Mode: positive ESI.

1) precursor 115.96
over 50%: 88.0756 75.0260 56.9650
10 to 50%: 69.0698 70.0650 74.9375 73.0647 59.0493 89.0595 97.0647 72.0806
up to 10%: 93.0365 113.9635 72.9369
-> No formula scored well. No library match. It comes off at 0.9 min.

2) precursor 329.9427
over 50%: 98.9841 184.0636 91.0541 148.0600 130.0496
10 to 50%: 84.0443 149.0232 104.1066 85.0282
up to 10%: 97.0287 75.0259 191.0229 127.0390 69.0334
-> Low-mass fragments fit 104.1066 C5H14NO+. No formula scored well. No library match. It comes off at 1.3 min.

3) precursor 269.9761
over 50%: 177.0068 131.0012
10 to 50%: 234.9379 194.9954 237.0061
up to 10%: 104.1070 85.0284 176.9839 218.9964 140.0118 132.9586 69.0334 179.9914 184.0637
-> No formula scored well. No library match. It comes off at 1.3 min.

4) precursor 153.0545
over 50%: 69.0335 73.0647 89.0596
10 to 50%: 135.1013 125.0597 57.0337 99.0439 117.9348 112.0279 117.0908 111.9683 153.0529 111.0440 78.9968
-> Low-mass fragments fit 89.0596 C4H9O2+, 57.0337 C3H5O+. No formula scored well. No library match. It comes off at 1.3 min.

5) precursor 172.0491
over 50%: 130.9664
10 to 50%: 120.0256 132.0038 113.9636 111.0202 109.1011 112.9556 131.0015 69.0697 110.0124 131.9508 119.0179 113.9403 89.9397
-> No formula scored well. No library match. It comes off at 1.3 min.

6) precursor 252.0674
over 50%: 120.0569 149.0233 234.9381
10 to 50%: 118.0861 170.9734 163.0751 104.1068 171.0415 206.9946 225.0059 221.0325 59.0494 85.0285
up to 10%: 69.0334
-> Low-mass fragments fit 118.0861 C5H12NO2+, 104.1068 C5H14NO+, 59.0494 C3H7O+. No formula scored well. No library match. It comes off at 1.4 min.

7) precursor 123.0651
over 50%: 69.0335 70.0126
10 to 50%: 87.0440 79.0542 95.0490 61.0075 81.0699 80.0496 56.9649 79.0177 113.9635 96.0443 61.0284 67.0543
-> Low-mass fragments fit 61.0284 C2H5O2+. No formula scored well. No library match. It comes off at 1.4 min.

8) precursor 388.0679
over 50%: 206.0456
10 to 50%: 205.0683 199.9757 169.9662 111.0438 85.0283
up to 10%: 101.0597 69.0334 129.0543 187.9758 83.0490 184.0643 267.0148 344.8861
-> No formula scored well. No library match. It comes off at 1.4 min.

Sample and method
The study covers: Bacteria, Fungi
Mass spectrometer: Q Exactive Plus
Preparation in this study: Wood shavings (20 mg) extracted in 50/50 methanol/water overnight; swabs extracted in ethanol; dried and reconstituted in 5% acetonitrile/water with 0.1% formic acid; reverse phase LC-MS/MS on Q Exactive Plus.
Method: reverse phase LC-MS/MS, Q Exactive Plus
Extract: ethanol swab extract
Material: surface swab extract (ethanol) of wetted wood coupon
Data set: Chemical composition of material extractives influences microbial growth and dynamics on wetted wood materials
